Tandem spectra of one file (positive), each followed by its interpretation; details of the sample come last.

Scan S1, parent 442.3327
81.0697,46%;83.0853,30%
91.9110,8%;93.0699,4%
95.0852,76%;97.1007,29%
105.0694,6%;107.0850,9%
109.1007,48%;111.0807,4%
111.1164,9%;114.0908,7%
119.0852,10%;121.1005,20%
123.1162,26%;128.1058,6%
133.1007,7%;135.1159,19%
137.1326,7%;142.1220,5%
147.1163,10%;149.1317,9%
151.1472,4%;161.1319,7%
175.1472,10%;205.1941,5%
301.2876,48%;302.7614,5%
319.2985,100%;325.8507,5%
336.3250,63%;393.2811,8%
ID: Tentative composition C25H48NO3S+. A better scan would help confirm this. Estimated probability 0.73. Retention time: 11.4 min.
Peak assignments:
393.2811 C24H41O2S+
336.3250 C22H42NO+
319.2985 C22H39O+
301.2876 C22H37+
205.1941 C15H25+
175.1472 C13H19+
161.1319 C12H17+
151.1472 C11H19+
149.1317 C11H17+
147.1163 C11H15+
142.1220 C8H16NO+
137.1326 C10H17+
135.1159 C10H15+
133.1007 C10H13+
128.1058 C7H14NO+
123.1162 C9H15+
121.1005 C9H13+
119.0852 C9H11+
114.0908 C6H12NO+
111.1164 C8H15+
111.0807 C7H11O+
109.1007 C8H13+
107.0850 C8H11+
105.0694 C8H9+
97.1007 C7H13+
95.0852 C7H11+
83.0853 C6H11+
81.0697 C6H9+

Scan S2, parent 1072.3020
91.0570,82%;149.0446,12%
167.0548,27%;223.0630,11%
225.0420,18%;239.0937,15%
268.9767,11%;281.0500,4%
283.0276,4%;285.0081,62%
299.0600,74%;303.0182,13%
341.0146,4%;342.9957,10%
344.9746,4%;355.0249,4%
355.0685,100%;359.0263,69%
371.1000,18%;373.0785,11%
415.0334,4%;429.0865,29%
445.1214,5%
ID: Likely siloxane background ion. Estimated probability 0.95. Retention time: 11.4 min.

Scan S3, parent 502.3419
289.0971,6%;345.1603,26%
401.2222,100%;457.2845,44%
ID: Tentative composition C32H49KNO+. Another ion of the same compound would help confirm this. Estimated probability 0.50. Retention time: 11.5 min.
Peak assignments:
457.2845 C30H42KO+
401.2222 C26H34KO+
345.1603 C22H26KO+
289.0971 C18H18KO+

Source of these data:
Source given for the study: environmental samples
Acquired on: Q Exactive
Material: soil dissolved organic matter
Method: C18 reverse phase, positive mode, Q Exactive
Setting: Amazon rain-forest soil
Extract: solid phase extraction (PPL), methanol
Dataset: Soil DOM
Repository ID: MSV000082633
